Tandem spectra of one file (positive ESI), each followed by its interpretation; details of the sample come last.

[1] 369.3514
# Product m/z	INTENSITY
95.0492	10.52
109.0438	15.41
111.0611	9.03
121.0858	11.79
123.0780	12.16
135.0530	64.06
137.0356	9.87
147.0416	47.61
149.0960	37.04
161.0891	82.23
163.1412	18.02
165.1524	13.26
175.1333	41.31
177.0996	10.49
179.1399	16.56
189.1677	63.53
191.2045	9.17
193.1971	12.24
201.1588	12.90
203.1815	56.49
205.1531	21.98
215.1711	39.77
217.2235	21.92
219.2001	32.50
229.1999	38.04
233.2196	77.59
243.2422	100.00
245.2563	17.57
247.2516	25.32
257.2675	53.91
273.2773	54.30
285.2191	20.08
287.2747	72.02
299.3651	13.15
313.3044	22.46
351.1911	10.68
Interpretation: Ion formula C27H45+; adduct and structure open. A better scan would help confirm this. Some main peaks are unassigned, so the spectrum may be mixed. Eluted at 25.7 min.

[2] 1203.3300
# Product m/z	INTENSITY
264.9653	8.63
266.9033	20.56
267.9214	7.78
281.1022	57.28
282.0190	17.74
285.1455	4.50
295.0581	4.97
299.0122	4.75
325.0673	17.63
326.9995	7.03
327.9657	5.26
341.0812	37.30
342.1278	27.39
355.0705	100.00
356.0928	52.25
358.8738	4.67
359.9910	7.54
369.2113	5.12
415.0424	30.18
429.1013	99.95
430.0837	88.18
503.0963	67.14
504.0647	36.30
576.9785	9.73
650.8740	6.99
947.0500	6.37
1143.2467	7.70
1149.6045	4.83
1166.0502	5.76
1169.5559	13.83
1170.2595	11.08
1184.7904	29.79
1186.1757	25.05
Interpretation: Likely siloxane background ion. A better scan would help confirm this. Eluted at 25.8 min.

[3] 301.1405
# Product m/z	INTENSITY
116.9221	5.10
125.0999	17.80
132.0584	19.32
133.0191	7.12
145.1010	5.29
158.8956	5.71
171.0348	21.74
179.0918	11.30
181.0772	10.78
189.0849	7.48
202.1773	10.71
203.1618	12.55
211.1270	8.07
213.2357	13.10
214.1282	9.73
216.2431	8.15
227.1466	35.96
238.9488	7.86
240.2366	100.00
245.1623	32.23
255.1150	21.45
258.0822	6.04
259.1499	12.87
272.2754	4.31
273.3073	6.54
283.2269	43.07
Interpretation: Tentative composition C16H22NaO4+. A better scan would help confirm this. Some main peaks are unassigned, so the spectrum may be mixed. Eluted at 25.8 min.

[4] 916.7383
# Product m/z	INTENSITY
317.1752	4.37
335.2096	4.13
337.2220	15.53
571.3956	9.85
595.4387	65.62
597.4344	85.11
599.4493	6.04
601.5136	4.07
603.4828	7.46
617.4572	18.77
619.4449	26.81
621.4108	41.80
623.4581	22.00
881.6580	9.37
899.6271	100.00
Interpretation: Tentative composition C59H98NO6+. Eluted at 25.8 min.

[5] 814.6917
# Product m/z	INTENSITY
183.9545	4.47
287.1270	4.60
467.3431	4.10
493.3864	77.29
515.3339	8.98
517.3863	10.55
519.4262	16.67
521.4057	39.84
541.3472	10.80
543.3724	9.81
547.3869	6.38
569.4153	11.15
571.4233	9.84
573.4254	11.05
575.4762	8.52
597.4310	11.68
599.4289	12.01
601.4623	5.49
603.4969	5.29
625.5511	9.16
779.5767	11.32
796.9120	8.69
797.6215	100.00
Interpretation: Ion formula C51H92NO6+; adduct and structure open. A better scan would help confirm this. Some main peaks are unassigned, so the spectrum may be mixed. Eluted at 25.8 min.

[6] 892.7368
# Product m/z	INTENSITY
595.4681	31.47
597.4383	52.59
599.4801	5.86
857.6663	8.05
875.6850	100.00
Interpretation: Ion formula C57H98NO6+; adduct and structure open. Some main peaks are unassigned, so the spectrum may be mixed. Eluted at 25.9 min.

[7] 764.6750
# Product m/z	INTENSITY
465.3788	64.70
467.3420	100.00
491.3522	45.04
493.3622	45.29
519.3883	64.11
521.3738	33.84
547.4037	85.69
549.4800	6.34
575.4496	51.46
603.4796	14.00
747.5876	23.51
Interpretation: Ion formula C47H90NO6+; adduct and structure open. A better scan would help confirm this. Some main peaks are unassigned, so the spectrum may be mixed. Eluted at 26.0 min.

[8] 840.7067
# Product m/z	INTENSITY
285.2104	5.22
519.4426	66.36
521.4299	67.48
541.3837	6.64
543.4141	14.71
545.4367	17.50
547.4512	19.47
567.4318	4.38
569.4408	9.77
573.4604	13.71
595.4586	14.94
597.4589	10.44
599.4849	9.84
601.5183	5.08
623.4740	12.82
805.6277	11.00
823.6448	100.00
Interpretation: Tentative composition C53H94NO6+. Some main peaks are unassigned, so the spectrum may be mixed. Eluted at 26.0 min.

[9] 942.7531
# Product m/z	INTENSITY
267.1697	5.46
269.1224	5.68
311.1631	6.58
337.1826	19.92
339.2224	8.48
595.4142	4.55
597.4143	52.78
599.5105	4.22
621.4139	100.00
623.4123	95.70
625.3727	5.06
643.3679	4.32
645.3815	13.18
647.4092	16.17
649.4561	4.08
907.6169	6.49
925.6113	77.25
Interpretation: Tentative composition C61H100NO6+. Eluted at 26.1 min.

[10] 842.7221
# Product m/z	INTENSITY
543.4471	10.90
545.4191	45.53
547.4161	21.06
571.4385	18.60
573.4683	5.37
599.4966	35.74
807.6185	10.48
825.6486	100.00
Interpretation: Tentative composition C53H96NO6+. Some main peaks are unassigned, so the spectrum may be mixed. Eluted at 26.2 min.

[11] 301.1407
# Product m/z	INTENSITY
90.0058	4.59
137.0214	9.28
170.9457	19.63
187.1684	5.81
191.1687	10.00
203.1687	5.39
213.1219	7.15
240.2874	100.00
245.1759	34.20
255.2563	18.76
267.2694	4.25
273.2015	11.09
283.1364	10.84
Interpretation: Tentative composition C16H22NaO4+. A better scan would help confirm this. Some main peaks are unassigned, so the spectrum may be mixed. Eluted at 26.3 min.

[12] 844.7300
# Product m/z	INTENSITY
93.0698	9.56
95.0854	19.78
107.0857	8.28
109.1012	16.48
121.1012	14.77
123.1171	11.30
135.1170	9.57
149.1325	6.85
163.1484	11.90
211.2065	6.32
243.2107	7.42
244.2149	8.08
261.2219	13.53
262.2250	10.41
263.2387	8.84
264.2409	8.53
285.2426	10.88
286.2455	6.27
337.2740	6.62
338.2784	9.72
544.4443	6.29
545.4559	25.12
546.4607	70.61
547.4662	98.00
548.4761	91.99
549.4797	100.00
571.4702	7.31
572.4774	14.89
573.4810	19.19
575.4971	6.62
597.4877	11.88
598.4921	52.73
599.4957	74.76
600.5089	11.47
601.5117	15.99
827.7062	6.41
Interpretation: Tentative composition C53H96NO6+. The selected precursor is its M+2 isotope peak. Eluted at 26.3 min.

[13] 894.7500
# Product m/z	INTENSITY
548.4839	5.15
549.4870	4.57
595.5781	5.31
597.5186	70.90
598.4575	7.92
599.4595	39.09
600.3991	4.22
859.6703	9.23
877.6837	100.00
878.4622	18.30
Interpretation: Tentative composition C57H100NO6+. A better scan would help confirm this. Some main peaks are unassigned, so the spectrum may be mixed. Eluted at 26.3 min.

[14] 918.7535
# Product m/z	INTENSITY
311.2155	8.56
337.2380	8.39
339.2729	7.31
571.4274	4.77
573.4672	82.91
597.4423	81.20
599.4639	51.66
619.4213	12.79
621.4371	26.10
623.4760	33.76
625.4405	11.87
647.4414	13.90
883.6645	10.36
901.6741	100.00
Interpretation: Tentative composition C59H100NO6+. Eluted at 26.4 min.

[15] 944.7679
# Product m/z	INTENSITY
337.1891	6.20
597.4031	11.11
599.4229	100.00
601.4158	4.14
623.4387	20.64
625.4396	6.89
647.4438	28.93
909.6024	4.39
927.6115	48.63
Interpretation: Tentative composition C61H102NO6+. A better scan would help confirm this. Eluted at 26.4 min.

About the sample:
Species: Homo sapiens
Acquired on: LTQ Velos ETD
Sample: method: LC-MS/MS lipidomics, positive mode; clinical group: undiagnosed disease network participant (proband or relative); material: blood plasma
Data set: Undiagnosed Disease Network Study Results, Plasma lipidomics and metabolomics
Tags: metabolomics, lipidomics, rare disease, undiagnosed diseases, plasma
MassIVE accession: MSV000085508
